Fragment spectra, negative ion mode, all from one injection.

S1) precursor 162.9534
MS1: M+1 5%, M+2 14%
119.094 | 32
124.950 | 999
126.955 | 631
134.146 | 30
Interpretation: Likely inorganic or metal-containing ion. Retention 2907 s. Energy setting: 35.

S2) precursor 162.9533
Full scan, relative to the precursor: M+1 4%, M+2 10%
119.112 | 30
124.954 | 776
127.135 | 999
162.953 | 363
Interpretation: Likely inorganic or metal-containing ion. This scan alone may not settle the call. Retention 2876 s. Energy setting: 35.

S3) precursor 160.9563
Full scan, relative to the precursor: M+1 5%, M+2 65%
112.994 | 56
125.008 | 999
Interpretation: Tentative composition C6H3Cl2O-. May be an in-source fragment. Some main peaks are unassigned, so the spectrum may be mixed. Retention 2878 s. Energy setting: 35.

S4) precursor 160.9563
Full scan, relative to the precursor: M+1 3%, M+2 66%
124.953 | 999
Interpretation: Tentative composition C6H3Cl2O-. May be an in-source fragment. Some main peaks are unassigned, so the spectrum may be mixed. Retention 2880 s. Energy setting: 35.

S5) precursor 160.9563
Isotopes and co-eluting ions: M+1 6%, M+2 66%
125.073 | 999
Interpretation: Tentative composition C6H3Cl2O-. May be an in-source fragment. Some main peaks are unassigned, so the spectrum may be mixed. Retention 2898 s. Energy setting: 35.

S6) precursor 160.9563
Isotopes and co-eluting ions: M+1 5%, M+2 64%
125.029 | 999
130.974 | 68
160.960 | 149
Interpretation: Tentative composition C6H3Cl2O-. May be an in-source fragment. Some main peaks are unassigned, so the spectrum may be mixed. Retention 2894 s. Energy setting: 35.

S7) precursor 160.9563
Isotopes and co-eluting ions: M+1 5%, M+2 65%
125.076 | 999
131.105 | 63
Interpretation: Tentative composition C6H3Cl2O-. May be an in-source fragment. Some main peaks are unassigned, so the spectrum may be mixed. Retention 2907 s. Energy setting: 35.

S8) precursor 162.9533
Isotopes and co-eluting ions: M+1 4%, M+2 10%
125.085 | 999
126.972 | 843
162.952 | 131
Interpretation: Likely inorganic or metal-containing ion. This scan alone may not settle the call. Retention 2877 s. Energy setting: 35.

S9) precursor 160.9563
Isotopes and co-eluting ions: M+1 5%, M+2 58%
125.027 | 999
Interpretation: Tentative composition C6H3Cl2O-. May be an in-source fragment. Some main peaks are unassigned, so the spectrum may be mixed. Retention 2887 s. Energy setting: 35.

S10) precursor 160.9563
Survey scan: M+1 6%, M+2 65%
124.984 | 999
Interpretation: Tentative composition C6H3Cl2O-. Some main peaks are unassigned, so the spectrum may be mixed. Retention 2885 s. Energy setting: 35.

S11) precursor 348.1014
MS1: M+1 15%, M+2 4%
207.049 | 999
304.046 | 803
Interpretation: [M-H]- of C16H19N3O4S; a weak lead is Ampicillin, CC1(C)SC2C(NC(=O)C(N)c3ccccc3)C(=O)N2C1C(=O)O or something close to it. This scan alone may not settle the call. Retention 2907 s. Energy setting: 35.
Candidates for C16H19N3O4S [M-H]-, with the chance of each: Ampicillin, CC1(C)SC2C(NC(=O)C(N)c3ccccc3)C(=O)N2C1C(=O)O 68%; Penicillin T, CC1(C)SC2C(NC(=O)Cc3ccc(N)cc3)C(=O)N2C1C(=O)O 3%; something else 29%
Assigned peaks: 207.049 = C11H11O2S-

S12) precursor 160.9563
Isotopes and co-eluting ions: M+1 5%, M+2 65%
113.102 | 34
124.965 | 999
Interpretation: Tentative composition C6H3Cl2O-. May be an in-source fragment. Some main peaks are unassigned, so the spectrum may be mixed. Retention 2910 s. Energy setting: 35.

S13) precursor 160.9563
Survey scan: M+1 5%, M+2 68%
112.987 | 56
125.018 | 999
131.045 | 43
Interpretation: The ion is C6H3Cl2O-. May be an in-source fragment. Some main peaks are unassigned, so the spectrum may be mixed. Retention 2877 s. Energy setting: 35.

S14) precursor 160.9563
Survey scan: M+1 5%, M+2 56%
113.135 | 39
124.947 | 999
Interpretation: Tentative composition C6H3Cl2O-. May be an in-source fragment. Some main peaks are unassigned, so the spectrum may be mixed. Retention 2903 s. Energy setting: 35.

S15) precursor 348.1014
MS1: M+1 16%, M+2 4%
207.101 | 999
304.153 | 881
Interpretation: [M-H]- of C16H19N3O4S; a weak lead is Ampicillin, CC1(C)SC2C(NC(=O)C(N)c3ccccc3)C(=O)N2C1C(=O)O or something close to it. This scan alone may not settle the call. Retention 2877 s. Energy setting: 35.
Candidates for C16H19N3O4S [M-H]-, with the chance of each: Ampicillin, CC1(C)SC2C(NC(=O)C(N)c3ccccc3)C(=O)N2C1C(=O)O 56%; CC1(C)SC2CN(NC(=O)Cc3ccccc3)C(=O)N2C1C(=O)O 3%; CC1(C(=O)O)CSC2C(NC(=O)C(N)c3ccccc3)C(=O)N2C1 3%; something else 38%

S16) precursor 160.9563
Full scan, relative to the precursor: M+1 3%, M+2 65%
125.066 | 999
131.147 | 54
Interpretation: Tentative composition C6H3Cl2O-. May be an in-source fragment. Some main peaks are unassigned, so the spectrum may be mixed. Retention 2900 s. Energy setting: 35.

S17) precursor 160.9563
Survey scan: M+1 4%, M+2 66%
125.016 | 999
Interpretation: Tentative composition C6H3Cl2O-. May be an in-source fragment. Some main peaks are unassigned, so the spectrum may be mixed. Retention 2891 s. Energy setting: 35.

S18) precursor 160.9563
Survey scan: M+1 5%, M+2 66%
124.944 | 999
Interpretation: Tentative composition C6H3Cl2O-. May be an in-source fragment. Some main peaks are unassigned, so the spectrum may be mixed. Retention 2882 s. Energy setting: 35.

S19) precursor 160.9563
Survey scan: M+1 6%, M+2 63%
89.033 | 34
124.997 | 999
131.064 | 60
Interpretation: Tentative composition C6H3Cl2O-. May be an in-source fragment. Some main peaks are unassigned, so the spectrum may be mixed. Retention 2884 s. Energy setting: 35.

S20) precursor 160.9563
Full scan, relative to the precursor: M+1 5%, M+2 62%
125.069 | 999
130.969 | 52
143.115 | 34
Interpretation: Tentative composition C6H3Cl2O-. May be an in-source fragment. Some main peaks are unassigned, so the spectrum may be mixed. Retention 2909 s. Energy setting: 35.

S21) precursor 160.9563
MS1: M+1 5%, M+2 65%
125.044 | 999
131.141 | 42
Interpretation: Tentative composition C6H3Cl2O-. May be an in-source fragment. Some main peaks are unassigned, so the spectrum may be mixed. Retention 2889 s. Energy setting: 35.

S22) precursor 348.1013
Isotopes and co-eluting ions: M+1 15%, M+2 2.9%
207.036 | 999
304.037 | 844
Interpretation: [M-H]- of C16H19N3O4S; a weak lead is Ampicillin, CC1(C)SC2C(NC(=O)C(N)c3ccccc3)C(=O)N2C1C(=O)O or something close to it. This scan alone may not settle the call. Retention 2875 s. Energy setting: 35.
Candidates for C16H19N3O4S [M-H]-, with the chance of each: Ampicillin, CC1(C)SC2C(NC(=O)C(N)c3ccccc3)C(=O)N2C1C(=O)O 56%; CC1(C)SC2CN(NC(=O)Cc3ccccc3)C(=O)N2C1C(=O)O 3%; CC1(C(=O)O)CSC2C(NC(=O)C(N)c3ccccc3)C(=O)N2C1 3%; something else 38%
Assigned peaks: 304.037 = C13H10N3O4S-

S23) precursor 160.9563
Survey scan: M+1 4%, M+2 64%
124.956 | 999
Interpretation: Tentative composition C6H3Cl2O-. May be an in-source fragment. Retention 2905 s. Energy setting: 35.

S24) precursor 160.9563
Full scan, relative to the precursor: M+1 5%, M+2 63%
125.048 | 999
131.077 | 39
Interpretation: The ion is C6H3Cl2O-. May be an in-source fragment. Some main peaks are unassigned, so the spectrum may be mixed. Retention 2901 s. Energy setting: 35.

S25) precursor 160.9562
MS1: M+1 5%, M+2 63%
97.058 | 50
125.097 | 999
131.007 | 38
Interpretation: The ion is C6H3Cl2O-. May be an in-source fragment. Some main peaks are unassigned, so the spectrum may be mixed. Retention 2875 s. Energy setting: 35.

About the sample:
Listed for the study as a whole: Jatropha curcas, blank sample
Instrument: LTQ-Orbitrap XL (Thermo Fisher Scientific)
Run details: isolate: KDRI2022_SE15_JC0003; organism: Jatropha curcas; dev stage: stage 3; tissue: fruit
Study: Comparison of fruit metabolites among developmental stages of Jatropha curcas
